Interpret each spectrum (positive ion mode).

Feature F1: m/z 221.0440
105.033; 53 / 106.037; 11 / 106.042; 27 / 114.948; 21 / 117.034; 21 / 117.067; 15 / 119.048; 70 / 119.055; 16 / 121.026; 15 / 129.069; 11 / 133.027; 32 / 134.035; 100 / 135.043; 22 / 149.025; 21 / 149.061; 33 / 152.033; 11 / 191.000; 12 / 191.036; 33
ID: Tentative composition C11H9O5+. (p = 0.84). Eluted at 3.9 min.
Ranked candidates for C11H8O5 [M+H]+: 21% COc1cc2ccc(=O)oc2c2c1OCO2; 7% 8-Methoxy-2-oxo-2H-chromene-3-carboxylic acid, COc1cccc2cc(C(=O)O)c(=O)oc12; 4% 7-formyl-4-methoxy-1-benzofuran-2-carboxylic acid, COc1ccc(C=O)c2oc(C(=O)O)cc12; 68% none of these
Fragment ions: 105.033 C7H5O+; 117.034 C8H5O+; 119.048 C8H7O+; 121.026 C7H5O2+; 133.027 C8H5O2+ loss of C3H4O3; 135.043 C8H7O2+ loss of C3H2O3; 149.061 C9H9O2+ loss of C2O3

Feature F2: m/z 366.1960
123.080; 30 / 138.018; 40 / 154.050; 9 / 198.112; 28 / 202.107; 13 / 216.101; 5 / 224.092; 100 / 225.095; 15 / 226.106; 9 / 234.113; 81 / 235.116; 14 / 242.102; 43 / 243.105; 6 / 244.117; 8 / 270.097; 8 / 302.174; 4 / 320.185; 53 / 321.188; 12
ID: Probably not a sample metabolite as such: calcium adduct ion, CaC15H36NO4S+. (p = 0.51). Eluted at 7.4 min.

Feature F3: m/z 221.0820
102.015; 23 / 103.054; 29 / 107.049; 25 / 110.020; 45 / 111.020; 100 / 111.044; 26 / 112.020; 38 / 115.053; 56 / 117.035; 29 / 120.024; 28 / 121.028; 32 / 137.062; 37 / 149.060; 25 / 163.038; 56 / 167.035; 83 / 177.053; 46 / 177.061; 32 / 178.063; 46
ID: Tentative composition C12H13O4+. (p = 0.76). Eluted at 6.8 min.
Fragment ions: 103.054 C8H7+; 107.049 C7H7O+; 111.044 C6H7O2+; 115.053 C9H7+; 117.035 C8H5O+; 121.028 C7H5O2+; 149.060 C9H9O2+ loss of C3H4O2; 163.038 C9H7O3+ loss of C3H6O; 167.035 C8H7O4+ loss of C4H6; 177.053 C10H9O3+ loss of C2H4O

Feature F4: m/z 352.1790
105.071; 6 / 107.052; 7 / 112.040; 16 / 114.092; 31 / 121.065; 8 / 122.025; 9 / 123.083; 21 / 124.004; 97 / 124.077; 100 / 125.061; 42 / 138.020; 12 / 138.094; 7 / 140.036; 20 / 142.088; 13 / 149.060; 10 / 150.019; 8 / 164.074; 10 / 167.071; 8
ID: Ion C18H26NO6+, likely [M+H]+ of C18H25NO6; structure open. A better scan would help confirm this. (p = 0.91). Eluted at 7.4 min.
Ranked candidates for C18H25NO6 [M+H]+: 44% Demethyl-harzianic acid, CCCC=CC=CC(O)=C1C(=O)NC(CC(O)(C(=O)O)C(C)C)C1=O; 56% none of these
Fragment ions: 105.071 C8H9+; 112.040 C5H6NO2+; 114.092 C6H12NO+; 121.065 C8H9O+; 122.025 C6H4NO2+; 124.077 C7H10NO+; 125.061 C7H9O2+; 138.020 C6H4NO3+; 140.036 C6H6NO3+; 149.060 C9H9O2+; 150.019 C7H4NO3+; 167.071 C9H11O3+

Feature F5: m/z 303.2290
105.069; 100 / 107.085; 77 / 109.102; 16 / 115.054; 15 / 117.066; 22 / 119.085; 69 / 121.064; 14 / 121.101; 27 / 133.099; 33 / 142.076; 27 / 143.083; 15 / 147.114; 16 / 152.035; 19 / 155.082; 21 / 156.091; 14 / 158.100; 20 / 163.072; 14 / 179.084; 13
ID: Tentative composition C20H31O2+. (p = 0.86). Eluted at 6.4 min.
Ranked candidates for C20H30O2 [M+H]+: 11% Stenbolone, CC1=CC2(C)C(CCC3C2CCC2(C)C(O)CCC32)CC1=O; 89% none of these
Fragment ions: 105.069 C8H9+; 107.085 C8H11+; 109.102 C8H13+; 115.054 C9H7+; 119.085 C9H11+; 121.064 C8H9O+; 121.101 C9H13+; 133.099 C10H13+

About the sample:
Organism listed for the study: Fungi
Instrument: Xevo G2-S QTof
Material: fungal culture
Extract: ethyl acetate (100%)
Method: Xevo G2-S QTof, ESI positive, reverse phase C18
Medium: solid medium
Project: Fungi from Brazilian amazon - MMSRG
Keywords: Brazilian amazon
Repository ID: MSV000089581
